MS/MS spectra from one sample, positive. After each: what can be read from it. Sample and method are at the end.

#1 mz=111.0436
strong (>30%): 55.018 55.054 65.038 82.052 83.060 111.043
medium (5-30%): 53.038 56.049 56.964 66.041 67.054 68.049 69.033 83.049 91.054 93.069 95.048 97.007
C6H7O2+; most likely C6H6O2 as [M+H]+. No structure assigned. tR 8.4 min.
Peaks:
53.038 C4H5+ (C2H2O2 lost)
55.018 C3H3O+ (C3H4O lost)
55.054 C4H7+ (C2O2 lost)
65.038 C5H5+ (CH2O2 lost)
67.054 C5H7+ (CO2 lost)
69.033 C4H5O+ (C2H2O lost)
83.049 C5H7O+ (CO lost)
111.043 precursor
Candidates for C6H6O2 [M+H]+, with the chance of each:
Hydroquinone, Oc1ccc(O)cc1: 5%
Resorcinol, Oc1cccc(O)c1: 4%
Catechol, Oc1ccccc1O: 4%
other: 87%

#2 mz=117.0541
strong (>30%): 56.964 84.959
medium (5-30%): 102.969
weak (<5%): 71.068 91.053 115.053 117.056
Ion formula probably C5H9O3+. The call may need more than this one scan. Much of the strong signal is not assigned to this ion. tR 8.4 min.

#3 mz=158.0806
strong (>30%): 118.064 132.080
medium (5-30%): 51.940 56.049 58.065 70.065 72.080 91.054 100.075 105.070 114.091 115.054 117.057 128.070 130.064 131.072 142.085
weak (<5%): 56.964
Ion formula C7H12NO3+; adduct and structure open. A better scan would help confirm this. Much of the strong signal is not assigned to this ion. tR 8.4 min.

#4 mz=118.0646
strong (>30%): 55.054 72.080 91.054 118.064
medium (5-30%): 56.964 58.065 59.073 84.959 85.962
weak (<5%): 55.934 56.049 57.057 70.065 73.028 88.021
Ion formula probably C8H8N+. tR 8.4 min.

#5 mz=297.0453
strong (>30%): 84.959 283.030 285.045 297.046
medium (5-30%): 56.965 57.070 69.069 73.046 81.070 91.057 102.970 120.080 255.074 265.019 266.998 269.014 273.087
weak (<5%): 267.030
Low-mass fragments fit 81.070 C6H9+, 69.069 C5H9+, 57.070 C4H9+. No formula scored well. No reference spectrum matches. tR 8.4 min.

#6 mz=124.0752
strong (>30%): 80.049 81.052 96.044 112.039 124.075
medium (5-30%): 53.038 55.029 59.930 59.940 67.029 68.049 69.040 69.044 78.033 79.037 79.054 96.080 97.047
C7H10NO+; most likely C7H9NO as [M+H]+. No structure assigned. tR 8.4 min.

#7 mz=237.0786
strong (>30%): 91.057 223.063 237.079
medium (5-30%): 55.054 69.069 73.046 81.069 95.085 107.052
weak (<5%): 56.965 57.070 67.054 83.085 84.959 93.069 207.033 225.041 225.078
Likely siloxane background ion. tR 8.4 min.

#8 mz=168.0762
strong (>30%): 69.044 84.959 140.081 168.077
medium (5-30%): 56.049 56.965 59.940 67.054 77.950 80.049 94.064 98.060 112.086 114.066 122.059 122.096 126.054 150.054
Ion formula probably C7H10N3O2+. tR 8.4 min.
Peaks:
56.049 C3H6N+ (C4H4N2O2 lost)
67.054 C5H7+ (C2H3N3O2 lost)
69.044 C3H5N2+ (C4H5NO2 lost)
80.049 C5H6N+ (C2H4N2O2 lost)
94.064 C6H8N+ (CH2N2O2 lost)
98.060 C5H8NO+ (C2H2N2O lost)
112.086 C5H10N3+ (C2O2 lost)
114.066 C4H8N3O+ (C3H2O lost)
126.054 C6H8NO2+ (CH2N2 lost)
140.081 C6H10N3O+ (CO lost)
168.077 precursor

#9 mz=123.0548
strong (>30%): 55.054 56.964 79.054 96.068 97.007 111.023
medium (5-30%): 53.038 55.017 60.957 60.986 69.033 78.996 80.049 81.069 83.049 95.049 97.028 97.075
Ion formula C6H7N2O+; adduct and structure open. A better scan would help confirm this. Much of the strong signal is not assigned to this ion. tR 8.4 min.

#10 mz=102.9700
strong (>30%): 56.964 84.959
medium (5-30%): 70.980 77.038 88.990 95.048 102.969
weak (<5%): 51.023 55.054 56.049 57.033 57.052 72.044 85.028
Reads as calcium adduct ion (CaCH3O3+). tR 8.4 min.

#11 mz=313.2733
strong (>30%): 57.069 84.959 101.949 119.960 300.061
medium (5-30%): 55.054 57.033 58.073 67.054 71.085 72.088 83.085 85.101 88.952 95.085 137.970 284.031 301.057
Ion formula C19H37O3+; adduct and structure open. Much of the strong signal is not assigned to this ion. tR 8.4 min.

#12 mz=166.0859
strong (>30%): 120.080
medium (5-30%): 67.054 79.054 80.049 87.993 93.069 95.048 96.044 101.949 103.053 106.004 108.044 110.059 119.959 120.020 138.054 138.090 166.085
Tentatively Phenylalanine, NC(Cc1ccccc1)C(=O)O (C9H11NO2, [M+H]+). tR 8.4 min.
Peaks:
67.054 C5H7+ (C4H5NO2 lost)
79.054 C6H7+ (C3H5NO2 lost)
80.049 C5H6N+ (C4H6O2 lost)
93.069 C7H9+ (C2H3NO2 lost)
95.048 C6H7O+ (C3H5NO lost)
96.044 C5H6NO+ (C4H6O lost)
103.053 C8H7+ (CH5NO2 lost)
108.044 C6H6NO+ (C3H6O lost)
110.059 C6H8NO+ (C3H4O lost)
120.080 C8H10N+ (CH2O2 lost)
138.054 C7H8NO2+ (C2H4 lost)
138.090 C8H12NO+ (CO lost)
166.085 precursor
Candidates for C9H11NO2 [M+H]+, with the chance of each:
Phenylalanine, NC(Cc1ccccc1)C(=O)O: 58%
other: 42%

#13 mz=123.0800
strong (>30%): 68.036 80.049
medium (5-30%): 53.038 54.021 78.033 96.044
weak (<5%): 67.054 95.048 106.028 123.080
Ion formula probably C8H11O+. Much of the strong signal is not assigned to this ion. tR 8.4 min.

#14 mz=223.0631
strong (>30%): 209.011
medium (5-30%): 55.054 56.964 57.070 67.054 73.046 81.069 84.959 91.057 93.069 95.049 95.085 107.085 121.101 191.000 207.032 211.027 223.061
Low-mass fragments fit 107.085 C8H11+, 95.085 C7H11+, 95.049 C6H7O+, 93.069 C7H9+, 81.069 C6H9+, 67.054 C5H7+, 57.070 C4H9+, 55.054 C4H7+. No formula scored well. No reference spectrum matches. tR 8.4 min.

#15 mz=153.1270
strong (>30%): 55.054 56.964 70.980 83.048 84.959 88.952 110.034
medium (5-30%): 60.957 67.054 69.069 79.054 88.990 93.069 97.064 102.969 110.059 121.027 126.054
C10H17O+; most likely C10H16O as [M+H]+. No structure assigned. Much of the strong signal is not assigned to this ion. tR 8.4 min.

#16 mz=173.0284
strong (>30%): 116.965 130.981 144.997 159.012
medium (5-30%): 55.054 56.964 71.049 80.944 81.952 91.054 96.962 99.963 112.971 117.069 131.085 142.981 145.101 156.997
Likely inorganic or metal-containing ion. A better scan would help confirm this. tR 8.4 min.

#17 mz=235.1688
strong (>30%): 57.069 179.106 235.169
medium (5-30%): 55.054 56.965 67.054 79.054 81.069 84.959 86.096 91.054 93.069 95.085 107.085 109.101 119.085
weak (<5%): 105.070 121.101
[M+H]+ of C15H22O2; a weak lead is 3,5-Ditert-butyl-4-hydroxybenzaldehyde, CC(C)(C)c1cc(C=O)cc(C(C)(C)C)c1O or something close to it. tR 8.4 min.
Peaks:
55.054 C4H7+ (C11H16O2 lost)
57.069 C4H9+ (C11H14O2 lost)
67.054 C5H7+ (C10H16O2 lost)
79.054 C6H7+ (C9H16O2 lost)
81.069 C6H9+ (C9H14O2 lost)
91.054 C7H7+ (C8H16O2 lost)
93.069 C7H9+ (C8H14O2 lost)
95.085 C7H11+ (C8H12O2 lost)
105.070 C8H9+ (C7H14O2 lost)
107.085 C8H11+ (C7H12O2 lost)
109.101 C8H13+ (C7H10O2 lost)
119.085 C9H11+ (C6H12O2 lost)
121.101 C9H13+ (C6H10O2 lost)
179.106 C11H15O2+ (C4H8 lost)
235.169 precursor
Candidates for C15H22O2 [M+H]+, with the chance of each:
3,5-Ditert-butyl-4-hydroxybenzaldehyde, CC(C)(C)c1cc(C=O)cc(C(C)(C)C)c1O: 36%
3,5-Di-tert-butylsalicylaldehyde, CC(C)(C)c1cc(C=O)c(O)c(C(C)(C)C)c1: 12%
other: 52%

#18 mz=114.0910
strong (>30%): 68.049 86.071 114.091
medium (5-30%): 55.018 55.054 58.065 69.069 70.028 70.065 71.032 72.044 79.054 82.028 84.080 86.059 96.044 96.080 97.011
C6H12NO+; most likely C6H11NO as [M+H]+. No structure assigned. tR 8.4 min.
Peaks:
55.018 C3H3O+ (C3H9N lost)
55.054 C4H7+ (C2H5NO lost)
58.065 C3H8N+ (C3H4O lost)
68.049 C4H6N+ (C2H6O lost)
69.069 C5H9+ (CH3NO lost)
70.028 C3H4NO+ (C3H8 lost)
70.065 C4H8N+ (C2H4O lost)
72.044 C3H6NO+ (C3H6 lost)
79.054 C6H7+ (H2O + NH3 lost)
84.080 C5H10N+ (CH2O lost)
86.059 C4H8NO+ (C2H4 lost)
96.080 C6H10N+ (H2O lost)
114.091 precursor
Candidates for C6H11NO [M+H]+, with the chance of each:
Caprolactam, OC1=NCCCCC1: 33%
2-imino-4-methylpentanal, CC(C)CC(=N)C=O: 5%
2-iminohexanal, CCCCC(=N)C=O: 5%
other: 57%

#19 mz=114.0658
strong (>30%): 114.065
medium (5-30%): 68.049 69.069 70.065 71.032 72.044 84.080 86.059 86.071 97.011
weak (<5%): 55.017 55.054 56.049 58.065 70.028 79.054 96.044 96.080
C4H8N3O+; most likely C4H7N3O as [M+H]+. No structure assigned. tR 8.4 min.

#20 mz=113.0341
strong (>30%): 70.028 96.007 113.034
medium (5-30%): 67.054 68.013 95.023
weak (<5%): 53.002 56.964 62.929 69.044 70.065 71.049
Tentatively Uracil, O=c1cc[nH]c(=O)[nH]1 (C4H4N2O2, [M+H]+). Class: Diazines. tR 8.4 min.
Peaks:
68.013 C3H2NO+ (CH3NO lost)
70.028 C3H4NO+ (HNCO lost)
95.023 C4H3N2O+ (H2O lost)
96.007 C4H2NO2+ (NH3 lost)
113.034 precursor
Candidates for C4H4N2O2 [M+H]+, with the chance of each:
Uracil, O=c1cc[nH]c(=O)[nH]1: 61%
other: 39%

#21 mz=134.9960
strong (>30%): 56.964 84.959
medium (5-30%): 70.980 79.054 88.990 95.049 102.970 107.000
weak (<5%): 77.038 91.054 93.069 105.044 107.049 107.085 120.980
Reads as calcium adduct ion (CaC2H7O4+). tR 8.4 min.

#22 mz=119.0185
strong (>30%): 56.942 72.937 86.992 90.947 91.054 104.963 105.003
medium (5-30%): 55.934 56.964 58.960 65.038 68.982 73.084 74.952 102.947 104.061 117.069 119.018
Likely inorganic or metal-containing ion. tR 8.5 min.

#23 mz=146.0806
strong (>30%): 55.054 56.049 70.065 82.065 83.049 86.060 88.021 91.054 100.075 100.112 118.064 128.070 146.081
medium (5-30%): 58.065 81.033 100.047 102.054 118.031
Ion formula probably C6H12NO3+. tR 8.5 min.
Peaks:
55.054 C4H7+ (C2H5NO3 lost)
56.049 C3H6N+ (C3H6O3 lost)
58.065 C3H8N+ (C3H4O3 lost)
70.065 C4H8N+ (C2H4O3 lost)
81.033 C5H5O+ (CH7NO2 lost)
82.065 C5H8N+ (CH2O2 + H2O lost)
83.049 C5H7O+ (CH5NO2 lost)
86.060 C4H8NO+ (C2H4O2 lost)
100.075 C5H10NO+ (CH2O2 lost)
102.054 C4H8NO2+ (C2H4O lost)
128.070 C6H10NO2+ (H2O lost)
146.081 precursor

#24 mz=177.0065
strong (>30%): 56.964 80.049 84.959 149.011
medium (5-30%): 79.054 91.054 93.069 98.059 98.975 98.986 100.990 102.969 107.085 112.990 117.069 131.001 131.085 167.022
Reads as calcium adduct ion (CaC4H9O5+). tR 8.5 min.

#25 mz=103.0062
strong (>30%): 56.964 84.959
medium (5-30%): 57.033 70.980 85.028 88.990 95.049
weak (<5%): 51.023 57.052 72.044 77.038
Likely inorganic or metal-containing ion. tR 8.5 min.

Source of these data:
Species: Homo sapiens
Mass spectrometer: Orbitrap Fusion Lumos
Preparation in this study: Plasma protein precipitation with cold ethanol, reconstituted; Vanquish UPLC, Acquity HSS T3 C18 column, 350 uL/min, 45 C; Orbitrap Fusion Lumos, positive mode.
Extract: cold ethanol protein precipitation
Material: plasma (NIST SRM 1950)
Method: C18 HSS T3, positive mode
Title: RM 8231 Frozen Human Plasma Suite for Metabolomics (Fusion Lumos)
